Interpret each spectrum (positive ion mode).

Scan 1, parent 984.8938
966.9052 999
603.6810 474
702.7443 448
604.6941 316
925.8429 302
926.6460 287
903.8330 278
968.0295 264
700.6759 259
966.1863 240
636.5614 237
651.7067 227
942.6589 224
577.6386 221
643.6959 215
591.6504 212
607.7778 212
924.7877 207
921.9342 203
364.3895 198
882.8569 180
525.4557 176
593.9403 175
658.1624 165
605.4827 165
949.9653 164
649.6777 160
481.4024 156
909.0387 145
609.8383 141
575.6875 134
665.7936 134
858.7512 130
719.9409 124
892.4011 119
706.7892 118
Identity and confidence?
Tentative composition C63H118NO6+. Elutes at 71.1 min.

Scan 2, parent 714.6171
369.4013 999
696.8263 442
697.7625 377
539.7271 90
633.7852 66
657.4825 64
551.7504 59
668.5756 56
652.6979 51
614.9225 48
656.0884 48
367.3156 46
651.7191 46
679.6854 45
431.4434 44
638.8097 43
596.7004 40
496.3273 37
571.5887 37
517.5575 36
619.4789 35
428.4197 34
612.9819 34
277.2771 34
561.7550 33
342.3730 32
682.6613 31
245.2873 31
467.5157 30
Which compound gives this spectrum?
Tentative composition C49H80NO2+. This scan alone may not settle the call. Much of the strong signal is not assigned to this ion. Elutes at 71.4 min.

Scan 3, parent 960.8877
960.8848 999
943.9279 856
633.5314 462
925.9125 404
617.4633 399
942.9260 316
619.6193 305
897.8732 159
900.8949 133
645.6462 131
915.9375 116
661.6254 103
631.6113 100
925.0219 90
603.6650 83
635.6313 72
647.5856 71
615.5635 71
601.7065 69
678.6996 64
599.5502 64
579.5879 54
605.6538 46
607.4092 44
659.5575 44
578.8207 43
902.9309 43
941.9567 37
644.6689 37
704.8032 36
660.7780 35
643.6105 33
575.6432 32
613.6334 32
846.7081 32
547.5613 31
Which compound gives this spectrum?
Tentative composition C61H116NO6+. What was isolated is the M+2 isotope of that ion. Elutes at 71.2 min.

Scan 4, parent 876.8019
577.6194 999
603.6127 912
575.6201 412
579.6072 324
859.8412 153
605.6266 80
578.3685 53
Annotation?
Composition C55H106NO6+; not identified further. This scan alone may not settle the call. Elutes at 71.4 min.

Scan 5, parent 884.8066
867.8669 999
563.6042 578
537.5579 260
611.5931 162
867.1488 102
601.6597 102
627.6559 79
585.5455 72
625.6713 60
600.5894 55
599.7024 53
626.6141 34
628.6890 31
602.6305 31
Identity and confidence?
Tentative composition C57H106NO5+. This scan alone may not settle the call. Elutes at 71.4 min.

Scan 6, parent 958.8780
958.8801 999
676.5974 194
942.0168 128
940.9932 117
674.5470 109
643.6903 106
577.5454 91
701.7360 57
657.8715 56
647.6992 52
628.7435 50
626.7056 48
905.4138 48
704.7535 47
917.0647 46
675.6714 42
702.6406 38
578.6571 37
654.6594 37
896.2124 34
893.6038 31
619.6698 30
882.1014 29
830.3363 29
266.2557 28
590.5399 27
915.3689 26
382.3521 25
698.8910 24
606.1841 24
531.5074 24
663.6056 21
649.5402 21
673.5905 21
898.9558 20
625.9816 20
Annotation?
Main product ions: 702.6406 C45H84NO4+, 649.5402 C40H73O6+. Tentative composition C61H116NO6+. Elutes at 71.0 min.

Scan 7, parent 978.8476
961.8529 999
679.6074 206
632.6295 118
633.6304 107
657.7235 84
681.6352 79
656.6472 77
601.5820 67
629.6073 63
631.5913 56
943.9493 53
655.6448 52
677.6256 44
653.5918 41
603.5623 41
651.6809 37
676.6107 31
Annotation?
Fragment formulas: 677.6256 C47H81O2+, 629.6073 C39H81O5+. Tentative composition C63H112NO6+. Elutes at 70.8 min.

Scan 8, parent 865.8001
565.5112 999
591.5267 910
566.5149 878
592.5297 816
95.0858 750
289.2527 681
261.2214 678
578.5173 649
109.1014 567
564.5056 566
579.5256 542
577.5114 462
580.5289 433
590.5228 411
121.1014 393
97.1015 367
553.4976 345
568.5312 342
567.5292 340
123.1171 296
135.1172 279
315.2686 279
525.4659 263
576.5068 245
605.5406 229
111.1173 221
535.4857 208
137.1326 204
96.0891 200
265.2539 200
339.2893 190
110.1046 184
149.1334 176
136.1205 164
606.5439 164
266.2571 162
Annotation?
Low-mass fragments fit 123.1171 C9H15+, 121.1014 C9H13+, 109.1014 C8H13+, 97.1015 C7H13+, 95.0858 C7H11+. Formula: undetermined. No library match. Elutes at 70.8 min.

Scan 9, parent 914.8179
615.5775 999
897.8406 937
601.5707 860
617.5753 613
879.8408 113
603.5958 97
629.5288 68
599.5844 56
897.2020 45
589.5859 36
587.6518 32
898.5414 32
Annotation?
Composition C58H108NO6+; not identified further. This scan alone may not settle the call. Elutes at 70.7 min.

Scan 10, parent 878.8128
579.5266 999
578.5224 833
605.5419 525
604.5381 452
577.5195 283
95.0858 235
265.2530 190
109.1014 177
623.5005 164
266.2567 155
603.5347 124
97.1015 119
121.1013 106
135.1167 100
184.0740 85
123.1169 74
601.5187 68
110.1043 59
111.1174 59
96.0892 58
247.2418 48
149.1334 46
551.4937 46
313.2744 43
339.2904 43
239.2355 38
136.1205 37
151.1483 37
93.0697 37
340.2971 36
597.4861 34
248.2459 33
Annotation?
Composition C55H108NO6+; not identified further. This scan alone may not settle the call. Elutes at 70.8 min.

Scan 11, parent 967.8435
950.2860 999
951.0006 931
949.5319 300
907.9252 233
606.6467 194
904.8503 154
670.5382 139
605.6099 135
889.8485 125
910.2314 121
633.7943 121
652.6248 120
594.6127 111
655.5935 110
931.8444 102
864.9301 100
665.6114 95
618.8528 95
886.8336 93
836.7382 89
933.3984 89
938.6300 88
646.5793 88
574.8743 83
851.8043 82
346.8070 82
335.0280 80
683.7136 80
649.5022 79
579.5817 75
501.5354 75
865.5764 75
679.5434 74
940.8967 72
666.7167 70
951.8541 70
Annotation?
Tentative composition C61H111N2O6+. Another ion of the same compound would help confirm this. Elutes at 70.8 min.

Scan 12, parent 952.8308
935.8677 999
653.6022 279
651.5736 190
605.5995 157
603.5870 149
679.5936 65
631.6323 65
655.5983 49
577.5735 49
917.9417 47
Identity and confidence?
Fragments: 651.5736 C44H75O3+, 603.5870 C44H75+, 577.5735 C42H73+. Tentative composition C61H110NO6+. Much of the strong signal is not assigned to this ion. Elutes at 70.9 min.

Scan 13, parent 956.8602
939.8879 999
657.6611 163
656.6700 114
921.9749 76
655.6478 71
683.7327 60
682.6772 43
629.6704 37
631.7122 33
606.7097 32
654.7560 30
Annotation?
Tentative composition C61H114NO6+. This scan alone may not settle the call. Much of the strong signal is not assigned to this ion. Elutes at 71.3 min.

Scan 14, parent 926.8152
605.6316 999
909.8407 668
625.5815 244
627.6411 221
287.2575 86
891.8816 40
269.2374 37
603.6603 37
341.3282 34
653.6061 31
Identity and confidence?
Tentative composition C59H108NO6+. This scan alone may not settle the call. Elutes at 71.0 min.

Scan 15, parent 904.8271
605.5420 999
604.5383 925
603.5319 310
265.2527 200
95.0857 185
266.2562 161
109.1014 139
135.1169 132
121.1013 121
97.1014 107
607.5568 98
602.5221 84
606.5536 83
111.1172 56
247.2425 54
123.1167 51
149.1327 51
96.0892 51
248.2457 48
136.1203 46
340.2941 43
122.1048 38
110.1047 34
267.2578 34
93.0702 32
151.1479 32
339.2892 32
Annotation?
Tentative composition C57H108NO6+. What was isolated is the M+2 isotope of that ion. Elutes at 71.1 min.

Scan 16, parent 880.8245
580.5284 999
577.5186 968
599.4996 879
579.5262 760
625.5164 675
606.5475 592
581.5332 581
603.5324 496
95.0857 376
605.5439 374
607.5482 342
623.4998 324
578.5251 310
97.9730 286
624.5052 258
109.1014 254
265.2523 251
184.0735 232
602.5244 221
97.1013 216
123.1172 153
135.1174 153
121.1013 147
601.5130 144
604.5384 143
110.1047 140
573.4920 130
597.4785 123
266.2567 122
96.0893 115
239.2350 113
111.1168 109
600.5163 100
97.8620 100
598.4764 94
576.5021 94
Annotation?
Tentative composition C55H108NO6+. What was isolated is the M+2 isotope of that ion. Elutes at 70.8 min.

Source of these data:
Organism or sample type: Mus musculus
MS platform: LTQ Orbitrap Velos Pro
Treatment: mock inoculation (PBS)
Material: lung
Time: 7 days
Method: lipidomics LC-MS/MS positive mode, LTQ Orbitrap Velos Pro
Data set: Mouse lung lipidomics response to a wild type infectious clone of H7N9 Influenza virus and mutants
Keywords: omics, lipidomics, H7N9
MassIVE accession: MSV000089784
